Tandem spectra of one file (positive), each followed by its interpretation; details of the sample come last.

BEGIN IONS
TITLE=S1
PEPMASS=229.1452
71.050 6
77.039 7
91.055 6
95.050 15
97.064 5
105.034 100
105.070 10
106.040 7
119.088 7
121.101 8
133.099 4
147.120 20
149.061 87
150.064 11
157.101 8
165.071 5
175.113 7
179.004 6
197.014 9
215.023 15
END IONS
Fragments: 157.101 C12H13+, 149.061 C9H9O2+, 121.101 C9H13+, 105.070 C8H9+, 105.034 C7H5O+, 95.050 C6H7O+. C12H21O4+; most likely C12H20O4 as [M+H]+. No structure assigned. (p = 0.89). RT = 4.3 min

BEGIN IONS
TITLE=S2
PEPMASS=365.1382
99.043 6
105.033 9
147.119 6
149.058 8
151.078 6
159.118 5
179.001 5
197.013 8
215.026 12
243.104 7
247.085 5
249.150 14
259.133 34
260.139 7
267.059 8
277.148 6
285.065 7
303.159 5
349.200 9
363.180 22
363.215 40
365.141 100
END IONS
Best ion formula, uncertain: C20H22NaO5+. A better scan would help confirm this. RT = 4.4 min

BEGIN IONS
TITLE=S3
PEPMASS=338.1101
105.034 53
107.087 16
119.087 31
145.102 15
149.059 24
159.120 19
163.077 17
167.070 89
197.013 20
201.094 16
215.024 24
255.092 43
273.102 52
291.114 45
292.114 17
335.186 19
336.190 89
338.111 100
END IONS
Best ion formula, uncertain: C18H18NaO5+. The selected precursor is its M+1 isotope peak. RT = 4.4 min

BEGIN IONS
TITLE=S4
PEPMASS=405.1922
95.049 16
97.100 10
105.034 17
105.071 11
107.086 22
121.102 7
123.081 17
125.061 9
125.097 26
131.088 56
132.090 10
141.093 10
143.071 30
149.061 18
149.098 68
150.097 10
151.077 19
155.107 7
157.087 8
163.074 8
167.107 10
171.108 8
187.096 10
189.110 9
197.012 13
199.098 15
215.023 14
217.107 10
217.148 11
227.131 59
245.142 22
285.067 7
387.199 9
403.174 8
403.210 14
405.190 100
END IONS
Candidate ion formulas, none certain: C23H25N4O3+ (score 0.16, explains 96%). By mass alone: 97.100 C7H13+. RT = 4.4 min

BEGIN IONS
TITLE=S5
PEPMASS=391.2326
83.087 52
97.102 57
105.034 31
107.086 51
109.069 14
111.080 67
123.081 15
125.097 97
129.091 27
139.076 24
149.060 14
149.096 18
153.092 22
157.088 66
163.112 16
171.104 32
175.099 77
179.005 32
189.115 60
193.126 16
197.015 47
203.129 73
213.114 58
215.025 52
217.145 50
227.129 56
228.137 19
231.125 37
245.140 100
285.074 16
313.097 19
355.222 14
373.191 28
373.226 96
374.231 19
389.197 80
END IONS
Assigned ions: 373.226 C19H33O7+, 245.140 C12H21O5+, 125.097 C8H13O+. Best ion formula, uncertain: C19H35O8+. RT = 4.4 min

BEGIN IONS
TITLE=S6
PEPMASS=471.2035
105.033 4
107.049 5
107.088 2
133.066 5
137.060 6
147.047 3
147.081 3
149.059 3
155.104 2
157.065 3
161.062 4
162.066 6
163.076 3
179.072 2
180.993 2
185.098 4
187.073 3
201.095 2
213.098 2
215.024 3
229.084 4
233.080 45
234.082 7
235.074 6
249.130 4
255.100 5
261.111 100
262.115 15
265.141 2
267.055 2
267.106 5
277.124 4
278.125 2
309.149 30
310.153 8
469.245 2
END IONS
C24H32NaO8+; most likely C24H32O8 as [M+Na]+. No structure assigned. A better scan would help confirm this. (p = 0.75). RT = 4.5 min

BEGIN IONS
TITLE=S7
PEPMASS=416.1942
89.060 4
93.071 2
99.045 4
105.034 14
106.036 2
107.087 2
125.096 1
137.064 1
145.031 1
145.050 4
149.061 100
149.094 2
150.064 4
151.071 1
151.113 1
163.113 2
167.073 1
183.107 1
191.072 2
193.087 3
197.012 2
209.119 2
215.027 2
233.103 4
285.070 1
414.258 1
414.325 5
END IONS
Fragment formulas: 149.061 C9H9O2+, 105.034 C7H5O+. Best ion formula, uncertain: C19H30NO9+. (p = 0.67). RT = 4.5 min.
Chance of each structure for C19H26O9 [M+NH4]+: O=C(O)CCC(=O)OCCOCCOCCOCCOC(=O)c1ccccc1 (in silico) (0.17); none of these (0.83)

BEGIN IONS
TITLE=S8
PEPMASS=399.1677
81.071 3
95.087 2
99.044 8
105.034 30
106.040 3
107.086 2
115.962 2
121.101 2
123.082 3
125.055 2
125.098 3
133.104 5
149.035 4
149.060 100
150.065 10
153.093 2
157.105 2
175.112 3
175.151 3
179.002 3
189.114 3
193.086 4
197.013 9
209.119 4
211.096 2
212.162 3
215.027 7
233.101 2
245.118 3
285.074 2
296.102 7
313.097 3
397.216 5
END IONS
Fragments: 149.060 C9H9O2+, 105.034 C7H5O+, 99.044 C5H7O2+. C19H27O9+; most likely C19H26O9 as [M+H]+. No structure assigned. Likely class: Benzene and substituted derivatives. (p = 0.86). RT = 4.5 min.
Chance of each structure for C19H26O9 [M+H]+: O=C(O)CCC(=O)OCCOCCOCCOCCOC(=O)c1ccccc1 (in silico) (0.20); none of these (0.80)

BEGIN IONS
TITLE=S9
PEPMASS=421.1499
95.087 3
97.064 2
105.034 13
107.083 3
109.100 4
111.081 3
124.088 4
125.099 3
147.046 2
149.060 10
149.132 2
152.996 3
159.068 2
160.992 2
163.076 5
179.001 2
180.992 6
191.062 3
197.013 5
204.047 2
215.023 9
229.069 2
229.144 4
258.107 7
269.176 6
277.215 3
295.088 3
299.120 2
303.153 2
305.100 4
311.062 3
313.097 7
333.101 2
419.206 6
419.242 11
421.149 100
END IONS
Best ion formula, uncertain: C19H26NaO9+. A better scan would help confirm this. (p = 0.73). RT = 4.5 min

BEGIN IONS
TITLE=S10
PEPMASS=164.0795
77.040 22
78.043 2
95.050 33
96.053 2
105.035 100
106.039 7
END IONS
The ion is C10H11O2+. The selected precursor is its M+1 isotope peak. (p = 0.96). RT = 4.5 min

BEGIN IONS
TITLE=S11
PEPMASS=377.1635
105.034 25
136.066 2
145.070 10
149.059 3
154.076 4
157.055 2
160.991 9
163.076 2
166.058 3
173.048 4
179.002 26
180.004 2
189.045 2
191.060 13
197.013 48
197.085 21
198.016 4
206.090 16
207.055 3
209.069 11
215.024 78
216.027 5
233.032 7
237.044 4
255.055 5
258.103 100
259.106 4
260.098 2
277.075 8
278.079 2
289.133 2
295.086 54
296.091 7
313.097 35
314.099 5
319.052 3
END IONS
Candidate ion formulas, none certain: C18H25N4O3S+ (score 0.09, explains 93%). RT = 4.7 min

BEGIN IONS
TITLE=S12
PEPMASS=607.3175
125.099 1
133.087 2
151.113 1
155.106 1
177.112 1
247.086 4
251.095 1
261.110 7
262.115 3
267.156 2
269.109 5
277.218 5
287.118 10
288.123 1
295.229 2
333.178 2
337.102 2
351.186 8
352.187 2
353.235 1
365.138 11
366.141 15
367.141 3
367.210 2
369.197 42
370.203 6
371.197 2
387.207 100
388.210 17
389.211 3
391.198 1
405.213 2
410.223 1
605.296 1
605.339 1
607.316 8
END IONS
Best ion formula, uncertain: C33H43N4O7+. A better scan would help confirm this. (p = 0.51). RT = 4.7 min

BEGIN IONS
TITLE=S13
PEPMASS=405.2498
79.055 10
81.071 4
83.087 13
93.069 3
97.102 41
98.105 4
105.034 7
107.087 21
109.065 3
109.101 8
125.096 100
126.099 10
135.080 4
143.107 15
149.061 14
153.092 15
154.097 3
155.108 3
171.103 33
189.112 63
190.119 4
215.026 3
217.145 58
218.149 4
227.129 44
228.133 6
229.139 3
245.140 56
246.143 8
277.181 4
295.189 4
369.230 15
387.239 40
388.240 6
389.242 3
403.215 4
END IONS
Assigned ions: 245.140 C12H21O5+, 217.145 C11H21O4+, 189.112 C9H17O4+, 125.096 C8H13O+. Best ion formula, uncertain: C20H37O8+. RT = 4.7 min

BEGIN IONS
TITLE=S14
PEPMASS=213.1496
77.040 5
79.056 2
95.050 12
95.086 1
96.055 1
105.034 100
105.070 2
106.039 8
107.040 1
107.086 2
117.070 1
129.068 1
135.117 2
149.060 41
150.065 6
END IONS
The ion is C12H21O3+. A better scan would help confirm this. (p = 0.97). RT = 4.7 min

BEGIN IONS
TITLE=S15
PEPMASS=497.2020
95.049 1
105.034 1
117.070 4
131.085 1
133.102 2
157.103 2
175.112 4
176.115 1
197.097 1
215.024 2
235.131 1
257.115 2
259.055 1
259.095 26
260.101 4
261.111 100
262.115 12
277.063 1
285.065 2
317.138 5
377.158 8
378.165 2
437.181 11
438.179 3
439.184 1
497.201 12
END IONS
C22H34NaO11+; most likely C22H34O11 as [M+Na]+. No structure assigned. A better scan would help confirm this. (p = 0.90). RT = 4.8 min

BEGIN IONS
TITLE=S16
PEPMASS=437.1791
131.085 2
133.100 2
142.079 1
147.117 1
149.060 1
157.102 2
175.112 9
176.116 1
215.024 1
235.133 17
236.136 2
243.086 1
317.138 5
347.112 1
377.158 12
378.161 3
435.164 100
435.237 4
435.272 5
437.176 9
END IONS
C20H30NaO9+; most likely C20H30O9 as [M+Na]+. No structure assigned. RT = 4.8 min

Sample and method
Organism: Homo sapiens
Acquired on: maXis
Preparation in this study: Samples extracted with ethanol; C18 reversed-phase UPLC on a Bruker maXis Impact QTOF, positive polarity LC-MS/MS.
Material: oral cavity swab
Clinical group: healthy late preterm infant
Method: C18 RP-UPLC maXis Impact positive mode
